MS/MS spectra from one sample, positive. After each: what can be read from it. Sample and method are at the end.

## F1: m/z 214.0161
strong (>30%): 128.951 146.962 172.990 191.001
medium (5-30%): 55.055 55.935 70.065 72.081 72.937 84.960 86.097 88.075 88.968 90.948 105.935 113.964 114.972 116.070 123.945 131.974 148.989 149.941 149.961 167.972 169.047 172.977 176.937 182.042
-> Likely inorganic or metal-containing ion. (p = 0.65). Elutes at 28 s.

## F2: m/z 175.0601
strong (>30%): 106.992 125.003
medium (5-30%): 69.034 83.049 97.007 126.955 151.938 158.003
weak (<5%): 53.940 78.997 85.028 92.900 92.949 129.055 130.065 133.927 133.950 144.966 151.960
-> Ion formula probably C7H11O5+. This spectrum alone may not be enough to confirm it. Some main peaks are unassigned, so the spectrum may be mixed. Elutes at 37 s.

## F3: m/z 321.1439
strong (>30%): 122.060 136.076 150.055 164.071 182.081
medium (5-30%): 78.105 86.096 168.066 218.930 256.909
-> The ion is C16H21N2O5+. A better scan would help confirm this. (p = 0.96). Elutes at 161 s.
Peak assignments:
- 86.096 = C5H12N+
- 122.060 = C7H8NO+
- 136.076 = C8H10NO+
- 150.055 = C8H8NO2+
- 164.071 = C9H10NO2+
- 168.066 = C8H10NO3+
- 182.081 = C9H12NO3+

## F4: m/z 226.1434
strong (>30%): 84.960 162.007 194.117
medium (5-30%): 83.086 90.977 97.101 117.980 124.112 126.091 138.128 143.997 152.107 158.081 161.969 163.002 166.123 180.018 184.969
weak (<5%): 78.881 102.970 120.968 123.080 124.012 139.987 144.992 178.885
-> Ion C12H20NO3+, likely [M+H]+ of C12H19NO3; structure open. Some main peaks are unassigned, so the spectrum may be mixed. Elutes at 163 s.

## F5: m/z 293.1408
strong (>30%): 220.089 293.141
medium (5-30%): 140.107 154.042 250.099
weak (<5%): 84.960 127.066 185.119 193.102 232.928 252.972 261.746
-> Tentative formulas, best first: C16H22ClN2O+ (70% of fragment height); C15H22N2O2P+ (75% of fragment height). The first would be C16H21ClN2O as [M+H]+. If C16H22ClN2O+: fragments: 250.099 C14H17ClNO+, 220.089 C13H15ClN+, 154.042 C8H9ClN+, 140.107 C8H14NO+. Elutes at 164 s.

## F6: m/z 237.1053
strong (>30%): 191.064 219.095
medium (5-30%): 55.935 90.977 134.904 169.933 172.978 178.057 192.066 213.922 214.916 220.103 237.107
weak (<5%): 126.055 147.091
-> Ion formula probably C12H17N2OS+. (p = 0.56). Elutes at 186 s.
Peak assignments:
- 147.091 = C9H11N2+ (loss of C3H6OS)
- 191.064 = C10H11N2S+ (loss of C2H6O)
- 219.095 = C12H15N2S+ (loss of H2O)
- 237.107 = precursor

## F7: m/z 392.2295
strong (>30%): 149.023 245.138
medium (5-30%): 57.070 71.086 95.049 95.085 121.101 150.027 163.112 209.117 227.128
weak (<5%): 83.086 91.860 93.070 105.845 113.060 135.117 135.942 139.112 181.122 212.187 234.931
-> Fragments with one fitting formula: 163.112 C11H15O+, 121.101 C9H13+, 95.085 C7H11+, 95.049 C6H7O+, 71.086 C5H11+, 57.070 C4H9+. Elutes at 231 s.

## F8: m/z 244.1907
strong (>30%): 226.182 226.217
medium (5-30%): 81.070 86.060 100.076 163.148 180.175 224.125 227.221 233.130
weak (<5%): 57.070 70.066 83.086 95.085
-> Ion formula probably C13H26NO3+. Another ion of the same compound would help confirm this. Some main peaks are unassigned, so the spectrum may be mixed. Elutes at 263 s.

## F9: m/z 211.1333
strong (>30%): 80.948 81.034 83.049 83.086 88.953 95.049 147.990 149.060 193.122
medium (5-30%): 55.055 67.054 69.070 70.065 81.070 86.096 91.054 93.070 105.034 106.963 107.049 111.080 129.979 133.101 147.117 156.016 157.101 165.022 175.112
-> Mass differences fit H2O to 193.122, 2 H2O to 175.112, 3 H2O to 157.101, CH2O2 + H2O to 147.117. Fragments with one fitting formula: 147.117 C11H15+, 133.101 C10H13+, 111.080 C7H11O+, 107.049 C7H7O+, 95.049 C6H7O+, 93.070 C7H9+, 91.054 C7H7+, 86.096 C5H12N+, 83.086 C6H11+, 83.049 C5H7O+, 81.070 C6H9+, 81.034 C5H5O+, 69.070 C5H9+, 67.054 C5H7+, 55.055 C4H7+. Often a marker: 91.054 (benzyl or tropylium), 86.096 (leucine or isoleucine immonium); isomers are possible. Elutes at 281 s.

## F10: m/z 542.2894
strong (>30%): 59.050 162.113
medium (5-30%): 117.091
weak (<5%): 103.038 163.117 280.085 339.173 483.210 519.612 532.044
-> Tentative formulas, best first: C34H40NO5+ (74% of fragment height); C26H44N3O7S+ (79% of fragment height). If C34H40NO5+: fragments: 162.113 C7H16NO3+, 117.091 C6H13O2+, 59.050 C3H7O+. Elutes at 293 s.

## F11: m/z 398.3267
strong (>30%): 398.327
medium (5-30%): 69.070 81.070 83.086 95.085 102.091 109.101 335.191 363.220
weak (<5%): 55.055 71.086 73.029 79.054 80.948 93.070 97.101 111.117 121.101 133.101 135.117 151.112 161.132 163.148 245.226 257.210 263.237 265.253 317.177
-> Fragments with one fitting formula: 163.148 C12H19+, 161.132 C12H17+, 135.117 C10H15+, 133.101 C10H13+, 121.101 C9H13+, 111.117 C8H15+, 109.101 C8H13+, 102.091 C5H12NO+, 97.101 C7H13+, 95.085 C7H11+, 93.070 C7H9+, 83.086 C6H11+, 81.070 C6H9+, 79.054 C6H7+, 73.029 C3H5O2+, 71.086 C5H11+, 69.070 C5H9+, 55.055 C4H7+. Elutes at 299 s.

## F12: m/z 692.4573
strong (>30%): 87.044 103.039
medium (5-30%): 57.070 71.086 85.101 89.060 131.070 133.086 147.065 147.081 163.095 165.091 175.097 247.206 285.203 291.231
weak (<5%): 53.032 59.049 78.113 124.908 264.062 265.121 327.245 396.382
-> [M+NH4]+ of C35H62O12; a weak lead is CCCCCCCCCc1ccc(OCCOCCOCCOCCOCCOCCOCCOCCOCCOCC(=O)O)cc1 or something close to it. (p = 0.53). Elutes at 408 s.
Ranked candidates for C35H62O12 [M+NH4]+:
- CCCCCCCCCc1ccc(OCCOCCOCCOCCOCCOCCOCCOCCOCCOCC(=O)O)cc1 (0.42)
- CCC(C)CCC(CC)c1ccc(OCCOCCOCCOCCOCCOCCOCCOCCOCCOCC(=O)O)cc1 (0.06)
- not listed (0.52)
Peak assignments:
- 57.070 = C4H9+
- 71.086 = C5H11+
- 85.101 = C6H13+
- 87.044 = C4H7O2+
- 89.060 = C4H9O2+
- 103.039 = C4H7O3+
- 131.070 = C6H11O3+
- 133.086 = C6H13O3+
- 147.065 = C6H11O4+
- 147.081 = C10H11O+
- 165.091 = C10H13O2+
- 175.097 = C8H15O4+
- 247.206 = C17H27O+
- 291.231 = C19H31O2+
- 396.382 = C25H50NO2+

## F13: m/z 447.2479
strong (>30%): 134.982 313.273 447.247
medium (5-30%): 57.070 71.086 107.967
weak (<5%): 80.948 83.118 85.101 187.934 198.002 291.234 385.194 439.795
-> [M+Na]+ of C20H41O7P; a weak lead is CCCCCCCCCCCCCCCC(=O)OCC(O)COP(=O)(O)OC or something close to it. Class: Glycerophospholipids. A better scan would help confirm this. (p = 0.53). Elutes at 420 s.
Ranked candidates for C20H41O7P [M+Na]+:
- CCCCCCCCCCCCCCCC(=O)OCC(O)COP(=O)(O)OC (0.53)
- CCCCCCCCCCCCCCCC(=O)OC(CO)COP(=O)(O)OC (in silico) (0.04)
- not listed (0.43)
Peak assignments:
- 57.070 = C4H9+
- 71.086 = C5H11+
- 85.101 = C6H13+
- 134.982 = CH5NaO4P+
- 313.273 = C19H37O3+
- 447.247 = precursor

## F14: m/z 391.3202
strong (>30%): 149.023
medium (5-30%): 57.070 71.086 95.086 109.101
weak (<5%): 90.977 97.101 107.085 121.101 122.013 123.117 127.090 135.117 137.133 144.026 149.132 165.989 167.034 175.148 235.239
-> The ion is C25H43O3+. A better scan would help confirm this. Elutes at 447 s.

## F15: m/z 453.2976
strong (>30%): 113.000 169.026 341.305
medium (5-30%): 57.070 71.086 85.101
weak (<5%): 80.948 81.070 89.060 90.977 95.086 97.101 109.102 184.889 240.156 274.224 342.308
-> [M+H]+ of C22H45O7P; a weak lead is CCCCCCCCCCCCCCCCCC(=O)OCC(O)COP(=O)(O)OC or something close to it. Class: Glycerophospholipids. (p = 0.65). Elutes at 477 s.
Ranked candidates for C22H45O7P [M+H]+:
- CCCCCCCCCCCCCCCCCC(=O)OCC(O)COP(=O)(O)OC (0.65)
- CCCCCCCCCCCCCCCCCC(=O)OC(CO)COP(=O)(O)OC (in silico) (0.03)
- not listed (0.32)
Peak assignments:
- 57.070 = C4H9+
- 71.086 = C5H11+
- 85.101 = C6H13+
- 95.086 = C7H11+
- 113.000 = CH6O4P+
- 169.026 = C4H10O5P+
- 341.305 = C21H41O3+

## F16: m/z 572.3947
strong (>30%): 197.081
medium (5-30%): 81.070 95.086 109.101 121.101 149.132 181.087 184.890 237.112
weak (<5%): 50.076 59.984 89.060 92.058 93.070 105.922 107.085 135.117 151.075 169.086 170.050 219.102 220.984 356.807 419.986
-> Ion C34H54NO6+, likely [M+NH4]+ of C34H50O6; structure open. (p = 0.81). Elutes at 510 s.
Peak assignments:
- 81.070 = C6H9+
- 95.086 = C7H11+
- 107.085 = C8H11+
- 109.101 = C8H13+
- 121.101 = C9H13+
- 135.117 = C10H15+
- 149.132 = C11H17+
- 151.075 = C9H11O2+
- 181.087 = C10H13O3+
- 197.081 = C10H13O4+
- 237.112 = C13H17O4+

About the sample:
Species: Mus musculus
Mass spectrometer: Q Exactive
Study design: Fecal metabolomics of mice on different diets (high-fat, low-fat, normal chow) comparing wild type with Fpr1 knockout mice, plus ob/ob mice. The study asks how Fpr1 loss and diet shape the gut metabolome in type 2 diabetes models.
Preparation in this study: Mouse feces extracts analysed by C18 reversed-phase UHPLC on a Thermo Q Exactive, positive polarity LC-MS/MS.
Sample: material: feces; medium: high-fat diet; genotype: wild type
Data set: SEED - Fpr1
Accession: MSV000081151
